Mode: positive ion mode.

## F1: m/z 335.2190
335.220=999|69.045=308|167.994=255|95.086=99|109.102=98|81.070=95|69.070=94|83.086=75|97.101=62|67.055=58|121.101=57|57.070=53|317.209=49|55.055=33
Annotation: Tentative composition C18H32NaO4+. The call may need more than this one scan. (p = 0.78). Elutes at 2.4 min.
Annotated peaks: 335.220: C18H32NaO4+ precursor; 317.209: C18H30NaO3+; 121.101: C9H13+; 109.102: C8H13+; 97.101: C7H13+; 95.086: C7H11+; 83.086: C6H11+; 81.070: C6H9+; 69.070: C5H9+; 67.055: C5H7+; 57.070: C4H9+; 55.055: C4H7+
Chance of each structure for C18H32O4 [M+Na]+: 0.05 9-hydroxy-9-[(1E,3Z)-nona-1,3-dienoxy]nonanoic acid, CCCCCC=CC=COC(O)CCCCCCCC(=O)O; 0.95 something else

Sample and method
Mass spectrometer: Q Exactive
Sample: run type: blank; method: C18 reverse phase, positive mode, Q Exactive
Title: ONR Primary - Rat - plasma
MassIVE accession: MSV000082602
